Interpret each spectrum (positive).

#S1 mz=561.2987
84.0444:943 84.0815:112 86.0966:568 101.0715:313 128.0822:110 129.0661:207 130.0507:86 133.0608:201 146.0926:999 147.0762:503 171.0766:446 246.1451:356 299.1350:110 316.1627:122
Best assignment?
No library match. No formula scored well. Small ions: 171.0766 C7H11N2O3+, 147.0762 C5H11N2O3+, 146.0926 C5H12N3O2+, 129.0661 C5H9N2O2+, 128.0822 C5H10N3O+, 101.0715 C4H9N2O+, 86.0966 C5H12N+, 84.0815 C5H10N+, 84.0444 C4H6NO+. Retention 1.7 min.

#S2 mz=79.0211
46.9946:93[CH3S+ loss of CH4O] 48.9738:57[HOS+ loss of C2H6] 61.0103:135[C2H5S+ loss of H2O] 62.9906:71[CH3OS+ loss of CH4] 63.9975:999 79.0211:360[C2H7OS+ (precursor)]
Which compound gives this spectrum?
[M+H]+ of C2H6OS, probably Dimethyl sulfoxide, C[S+](C)[O-]. Retention 1.7 min.
Possible structures for C2H6OS [M+H]+ (probability): Dimethyl sulfoxide, C[S+](C)[O-] (78%); none of these (22%)

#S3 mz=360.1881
69.0698:73[C5H9+] 72.0809:82[C4H10N+] 84.0804:140[C5H10N+] 86.0961:999[C5H12N+] 87.0551:70[C3H7N2O+] 129.1026:67[C6H13N2O+] 133.0612:176[C4H9N2O3+] 183.1115:83 187.1448:77[C9H19N2O2+ loss of C5H7N3O4] 200.1388:102[C9H18N3O2+ loss of C5H8N2O4] 213.0520:90 228.1340:100[C10H18N3O3+ loss of C4H8N2O3] 230.0785:132[C10H14O6+•] 247.1051:145
What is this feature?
Tentatively Ile-Asn-Asn, CCC(C)C(N)C(=O)NC(CC(N)=O)C(=O)NC(CC(N)=O)C(=O)O or a related isomer (C14H25N5O6, [M+H]+). Class: Polypeptides. Retention 1.7 min.
Possible structures for C14H25N5O6 [M+H]+ (probability): Ile-Asn-Asn, CCC(C)C(N)C(=O)NC(CC(N)=O)C(=O)NC(CC(N)=O)C(=O)O (35%); none of these (65%)

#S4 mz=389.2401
69.0696:190[C5H9+] 84.0444:256[C4H6NO+] 84.0805:805[C5H10N+] 86.0963:999[C5H12N+] 87.0992:78 102.0552:117[C4H8NO2+] 129.1020:316[C6H13N2O+] 130.0867:233[C6H12NO2+] 147.1130:731[C6H15N2O2+] 215.1388:331[C10H19N2O3+ loss of C7H14N2O3] 243.1349:138[C11H19N2O4+ loss of C6H14N2O2] 258.1455:294[C11H20N3O4+ loss of C6H13NO2] 276.1569:331 389.2397:106[C17H33N4O6+ (precursor)]
Which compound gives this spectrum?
Tentatively glutamylleucyllysine, CC(C)CC(NC(=O)C(N)CCC(=O)O)C(=O)NC(CCCCN)C(=O)O or a related isomer (C17H32N4O6, [M+H]+). Class: Polypeptides. Retention 1.7 min.
Possible structures for C17H32N4O6 [M+H]+ (probability): glutamylleucyllysine, CC(C)CC(NC(=O)C(N)CCC(=O)O)C(=O)NC(CCCCN)C(=O)O (21%); leucylglutamyllysine, CC(C)CC(N)C(=O)NC(CCC(=O)O)C(=O)NC(CCCCN)C(=O)O (9%); glutamylisoleucyllysine, CCC(C)C(NC(=O)C(N)CCC(=O)O)C(=O)NC(CCCCN)C(=O)O (6%); IEK, CCC(C)C(N)C(=O)NC(CCC(=O)O)C(=O)NC(CCCCN)C(=O)O (4%); none of these (60%)

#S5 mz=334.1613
55.0539:138[C4H7+] 60.0443:58[C2H6NO+] 72.0806:999[C4H10N+] 73.0841:42 84.0443:208[C4H6NO+] 102.0552:208[C4H8NO2+] 106.0500:116[C3H8NO3+] 123.0557:172[C6H7N2O+] 136.0620:229 201.1240:386[C9H17N2O3+ loss of C4H7NO4] 202.1268:48 217.0828:230[C8H13N2O5+ loss of C5H11NO2] 229.1185:71[C10H17N2O4+ loss of C3H7NO3] 235.0917:48
Identity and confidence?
[M+H]+ of C13H23N3O7; probably Val-Glu-Ser, CC(C)C(N)C(=O)NC(CCC(=O)O)C(=O)NC(CO)C(=O)O or a near isomer. Retention 1.7 min.
Possible structures for C13H23N3O7 [M+H]+ (probability): Val-Glu-Ser, CC(C)C(N)C(=O)NC(CCC(=O)O)C(=O)NC(CO)C(=O)O (73%); none of these (27%)

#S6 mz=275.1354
70.0650:999[C4H8N+] 72.0806:572[C4H10N+] 84.0442:356[C4H6NO+ loss of C6H13N3O4] 95.0607:164[C5H7N2+ loss of C5H12N2O5] 97.0285:430[C5H5O2+ loss of C5H14N4O3] 112.0871:330[C5H10N3+ loss of C5H9NO5] 116.0706:352[C5H10NO2+ loss of C5H9N3O3] 130.0498:320[C5H8NO3+ loss of C5H11N3O2] 130.0972:156[C5H12N3O+ loss of C5H7NO4] 158.0928:189[C6H12N3O2+ loss of C4H7NO3] 175.1200:516[C6H15N4O2+ loss of C4H4O3] 197.0924:160[C9H13N2O3+ loss of CH6N2O2] 216.0878:375[C9H14NO5+ loss of CH5N3] 275.1358:546[C10H19N4O5+ (precursor)]
Which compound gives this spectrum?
Tentatively 5-carbamimidamido-2-(3-carboxypropanoylamino)pentanoic acid, NC(N)=NCCCC(NC(=O)CCC(=O)O)C(=O)O or a related isomer (C10H18N4O5, [M+H]+). Retention 1.7 min.

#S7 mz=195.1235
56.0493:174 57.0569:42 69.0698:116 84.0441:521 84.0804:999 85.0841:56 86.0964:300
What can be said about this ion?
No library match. Candidate ion formulas, none certain: C9H15N4O+ 0.35. Small ions: 86.0964 C5H12N+, 84.0804 C5H10N+, 84.0441 C4H6NO+, 56.0493 C3H6N+. Retention 1.7 min.

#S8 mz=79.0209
46.9944:81[CH3S+ loss of CH4O] 48.9740:88[HOS+ loss of C2H6] 61.0101:106[C2H5S+ loss of H2O] 62.9896:60[CH3OS+ loss of CH4] 63.9976:999 79.0206:387[C2H7OS+ (precursor)]
Best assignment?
[M+H]+ of C2H6OS, probably Dimethyl sulfoxide, C[S+](C)[O-]. Retention 1.7 min.
Possible structures for C2H6OS [M+H]+ (probability): Dimethyl sulfoxide, C[S+](C)[O-] (78%); none of these (22%)

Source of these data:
Organism or sample type: Pseudomonas aeruginosa
Instrument: timsTOF Pro
Run details: extract: methanol; method: reversed-phase C18 LC-MS, ESI positive, timsTOF Pro; material: bacterial cell pellet; strain: isolate CH4528; time: grown to OD600 about 2; medium: LB medium
Dataset: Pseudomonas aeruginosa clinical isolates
Keywords: Pseudomonas aeruginosa
Accession: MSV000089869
